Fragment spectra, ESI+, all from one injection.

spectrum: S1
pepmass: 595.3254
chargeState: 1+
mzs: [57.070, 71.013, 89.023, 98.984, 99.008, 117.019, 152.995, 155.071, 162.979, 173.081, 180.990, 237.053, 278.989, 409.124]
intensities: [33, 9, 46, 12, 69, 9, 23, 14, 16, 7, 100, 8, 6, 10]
label: ["C4H9+", "C3H3O2+", "C3H5O3+", "H4O4P+", "C4H3O3+", "C4H5O4+", "C3H6O5P+", "C8H11O3+", "C4H4O5P+", "C8H13O4+", "C4H6O6P+", "C8H14O6P+", "C8H8O9P+", null]
Call: Ion formula probably C28H52O11P+. (p = 0.65). It comes off at 6.6 min.

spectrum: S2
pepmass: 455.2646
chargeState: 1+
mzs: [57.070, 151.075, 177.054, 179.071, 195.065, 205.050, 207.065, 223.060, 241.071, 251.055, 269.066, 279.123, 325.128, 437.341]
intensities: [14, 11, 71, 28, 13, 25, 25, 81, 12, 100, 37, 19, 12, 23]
label: ["C4H9+", "C9H11O2+", "C10H9O3+", "C10H11O3+", "C10H11O4+", "C11H9O4+", "C11H11O4+", "C11H11O5+", "C11H13O6+", null, "C12H13O7+ loss of C12H26O", "C15H19O5+ loss of C9H20O3", "C16H21O7+ loss of C8H18O", null]
Call: Ion formula probably C24H39O8+. (p = 0.50). It comes off at 6.6 min.

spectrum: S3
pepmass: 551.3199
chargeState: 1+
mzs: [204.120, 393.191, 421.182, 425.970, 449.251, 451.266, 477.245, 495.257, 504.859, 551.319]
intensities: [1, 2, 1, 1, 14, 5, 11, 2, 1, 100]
label: [null, null, null, null, "C23H38NaO7+ loss of C5H10O2", "C23H40NaO7+ loss of C5H8O2", "C24H38NaO8+ loss of C4H10O", "C24H40NaO9+ loss of C4H8", null, "C28H48NaO9+ precursor"]
Call: Likely formula C28H48O9 ([M+Na]+, ion C28H48NaO9+). Another ion of the same compound would help confirm this. (p = 0.82). It comes off at 6.6 min.

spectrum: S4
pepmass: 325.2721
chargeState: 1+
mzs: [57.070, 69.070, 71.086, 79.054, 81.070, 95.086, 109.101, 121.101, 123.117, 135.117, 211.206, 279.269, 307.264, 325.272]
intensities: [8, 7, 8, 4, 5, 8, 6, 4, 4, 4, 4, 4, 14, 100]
label: ["C4H9+", "C5H9+", "C5H11+", "C6H7+", "C6H9+", "C7H11+", "C8H13+", "C9H13+", "C9H15+", "C10H15+ loss of C8H23NaO3", "C14H27O+ loss of C4H11NaO2", null, null, "C18H38NaO3+ precursor"]
Call: Likely formula C18H38O3 ([M+Na]+, ion C18H38NaO3+). Another ion of the same compound would help confirm this. (p = 0.72). It comes off at 6.5 min.

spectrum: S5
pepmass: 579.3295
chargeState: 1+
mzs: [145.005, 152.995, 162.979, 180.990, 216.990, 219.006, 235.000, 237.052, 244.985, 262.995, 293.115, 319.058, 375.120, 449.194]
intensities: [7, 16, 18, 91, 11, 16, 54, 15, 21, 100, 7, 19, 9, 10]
label: ["C5H6O3P+", "C3H6O5P+", "C4H4O5P+", "C4H6O6P+", "C7H6O6P+", "C7H8O6P+", "C7H8O7P+", "C8H14O6P+", "C8H6O7P+", "C8H8O8P+", "C12H22O6P+", null, null, "C20H34O9P+ loss of C8H18O"]
Call: Ion formula probably C28H52O10P+. (p = 0.67). It comes off at 6.5 min.

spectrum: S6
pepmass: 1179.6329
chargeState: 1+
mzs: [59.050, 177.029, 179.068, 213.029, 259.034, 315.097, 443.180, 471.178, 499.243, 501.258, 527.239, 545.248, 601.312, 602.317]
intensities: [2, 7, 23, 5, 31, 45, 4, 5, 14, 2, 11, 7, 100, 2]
label: [null, "C4H11NaO4P+", "C8H12NaO3+", "C7H11NaO4P+", "C8H13NaO6P+", "C12H21NaO6P+", null, null, null, null, null, null, null, null]
Call: Likely formula C28H51O10P ([2M+Na]+, ion C56H102NaO20P2+). Another ion of the same compound would help confirm this. (p = 0.79). It comes off at 6.5 min.

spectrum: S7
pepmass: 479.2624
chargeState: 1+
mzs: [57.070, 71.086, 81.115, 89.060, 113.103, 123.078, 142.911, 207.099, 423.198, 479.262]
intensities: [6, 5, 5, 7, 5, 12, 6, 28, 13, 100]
label: ["C4H9+", "C5H11+", null, "C4H9O2+", null, "C6H12NaO+", null, "C10H16NaO3+", "C20H32NaO8+ loss of C4H8", "C24H40NaO8+ precursor"]
Call: Likely formula C24H40O8 ([M+Na]+, ion C24H40NaO8+). Another ion of the same compound would help confirm this. (p = 0.72). It comes off at 6.5 min.

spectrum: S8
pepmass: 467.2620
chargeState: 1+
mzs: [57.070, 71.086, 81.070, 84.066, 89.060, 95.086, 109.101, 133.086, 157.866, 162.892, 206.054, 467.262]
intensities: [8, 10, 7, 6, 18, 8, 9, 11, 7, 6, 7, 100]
label: ["C4H9+", "C5H11+", "C6H9+", null, "C4H9O2+", "C7H11+", "C8H13+", "C6H13O3+", null, null, null, "C23H40NaO8+ precursor"]
Call: Ion formula probably C23H40NaO8+. The call may need more than this one scan. (p = 0.51). It comes off at 6.5 min.

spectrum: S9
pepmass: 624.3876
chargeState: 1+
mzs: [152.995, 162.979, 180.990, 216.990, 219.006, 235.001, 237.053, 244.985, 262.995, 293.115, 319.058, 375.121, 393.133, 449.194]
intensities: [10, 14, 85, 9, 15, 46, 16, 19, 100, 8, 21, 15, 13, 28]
label: ["C3H6O5P+", "C4H4O5P+", "C4H6O6P+", "C7H6O6P+", "C7H8O6P+", "C7H8O7P+", "C8H14O6P+", "C8H6O7P+", "C8H8O8P+", "C12H22O6P+", "C12H16O8P+", null, null, null]
Call: Ion formula probably C30H59NO10P+. (p = 0.67). It comes off at 6.5 min.

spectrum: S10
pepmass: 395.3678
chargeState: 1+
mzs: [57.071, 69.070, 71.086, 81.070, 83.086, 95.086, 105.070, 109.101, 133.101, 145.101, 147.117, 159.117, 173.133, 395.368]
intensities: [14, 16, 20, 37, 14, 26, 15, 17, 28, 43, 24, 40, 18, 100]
label: ["C4H9+", "C5H9+", "C5H11+", "C6H9+", "C6H11+", "C7H11+", "C8H9+", "C8H13+", "C10H13+", "C11H13+", "C11H15+", "C12H15+", "C13H17+", "C29H47+ precursor"]
Call: Likely formula C29H50O2 ([M+H-2H2O]+, ion C29H47+). (p = 0.86). It comes off at 6.5 min.

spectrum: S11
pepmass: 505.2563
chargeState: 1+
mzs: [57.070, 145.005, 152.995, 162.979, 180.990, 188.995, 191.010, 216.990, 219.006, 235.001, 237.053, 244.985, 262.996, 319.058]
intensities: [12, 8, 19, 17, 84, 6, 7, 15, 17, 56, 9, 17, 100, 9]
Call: Tentative formulas, best first: C24H42O9P+ 0.73. If right, neutral C24H41O9P, [M+H]+. Assuming C24H42O9P+: assigned ions: 319.058 C12H16O8P+, 262.996 C8H8O8P+, 244.985 C8H6O7P+, 237.053 C8H14O6P+, 235.001 C7H8O7P+, 219.006 C7H8O6P+, 216.990 C7H6O6P+, 188.995 C6H6O5P+, 180.990 C4H6O6P+, 162.979 C4H4O5P+, 152.995 C3H6O5P+, 145.005 C5H6O3P+, 57.070 C4H9+. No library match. It comes off at 6.5 min.

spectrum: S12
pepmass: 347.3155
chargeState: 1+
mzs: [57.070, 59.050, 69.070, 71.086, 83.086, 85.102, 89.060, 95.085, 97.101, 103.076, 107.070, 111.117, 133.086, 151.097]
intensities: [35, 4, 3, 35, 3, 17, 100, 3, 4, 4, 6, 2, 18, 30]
label: ["C4H9+", "C3H7O+", null, "C5H11+", null, "C6H13+", null, null, "C7H13+", "C5H11O2+", "C4H11O3+", null, null, "C6H15O4+ loss of C14H28"]
Call: [M+H]+ of C20H42O4; probably 2-[2-(2-tetradecoxyethoxy)ethoxy]ethanol, CCCCCCCCCCCCCCOCCOCCOCCO or a near isomer. (p = 0.71). It comes off at 6.5 min.
Ranked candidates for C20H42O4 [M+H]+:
- 2-[2-(2-tetradecoxyethoxy)ethoxy]ethanol, CCCCCCCCCCCCCCOCCOCCOCCO: 0.71
- other: 0.29

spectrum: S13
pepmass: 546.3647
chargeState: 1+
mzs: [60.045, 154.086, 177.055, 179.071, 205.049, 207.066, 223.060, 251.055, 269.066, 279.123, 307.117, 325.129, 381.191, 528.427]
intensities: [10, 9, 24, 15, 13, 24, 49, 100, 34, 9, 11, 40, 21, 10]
label: [null, "C8H12NO2+", "C10H9O3+", "C10H11O3+", "C11H9O4+", "C11H11O4+", "C11H11O5+", "C12H11O6+", "C12H13O7+", "C15H19O5+", null, null, null, null]
Call: Likely formula C28H48O9 ([M+NH4]+, ion C28H52NO9+). (p = 0.85). It comes off at 6.6 min.

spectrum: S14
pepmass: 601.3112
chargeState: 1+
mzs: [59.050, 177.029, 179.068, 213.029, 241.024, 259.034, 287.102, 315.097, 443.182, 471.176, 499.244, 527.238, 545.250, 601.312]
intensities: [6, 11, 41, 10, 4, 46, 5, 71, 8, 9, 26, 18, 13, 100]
label: ["C3H7O+", "C4H11NaO4P+", "C8H12NaO3+", "C7H11NaO4P+", "C8H11NaO5P+", "C8H13NaO6P+", "C11H21NaO5P+", "C12H21NaO6P+", "C19H33NaO8P+ loss of C9H18O2", "C20H33NaO9P+ loss of C8H18O", "C23H41NaO8P+ loss of C5H10O2", "C24H41NaO9P+ loss of C4H10O", "C24H43NaO10P+ loss of C4H8", "C28H51NaO10P+ precursor"]
Call: Likely formula C28H51O10P ([M+Na]+, ion C28H51NaO10P+). (p = 0.82). It comes off at 6.5 min.

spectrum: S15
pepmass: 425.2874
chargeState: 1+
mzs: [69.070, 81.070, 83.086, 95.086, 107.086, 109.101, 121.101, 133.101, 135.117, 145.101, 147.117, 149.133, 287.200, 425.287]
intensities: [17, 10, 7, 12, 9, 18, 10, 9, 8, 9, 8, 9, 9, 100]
label: ["C5H9+", "C6H9+", "C6H11+", "C7H11+", "C8H11+", "C8H13+", "C9H13+", "C10H13+", "C10H15+", "C11H13+", "C11H15+", "C11H17+", "C19H27O2+ loss of C3H15NaO4", "C22H42NaO6+ precursor"]
Call: Ion formula probably C22H42NaO6+. Another ion of the same compound would help confirm this. (p = 0.83). It comes off at 6.5 min.

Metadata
Organism: Homo sapiens
Mass spectrometer: Q Exactive
Study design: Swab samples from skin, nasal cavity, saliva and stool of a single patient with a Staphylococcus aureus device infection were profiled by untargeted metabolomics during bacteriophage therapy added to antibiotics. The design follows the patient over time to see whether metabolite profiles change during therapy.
Material: feces swab
Clinical group: Staphylococcus aureus device infection
Method: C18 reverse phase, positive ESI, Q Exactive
Treatment: bacteriophage therapy with antibiotics
Time: day 35
Extract: ethanol-water (9:1)
Project: Bacteriophage
MassIVE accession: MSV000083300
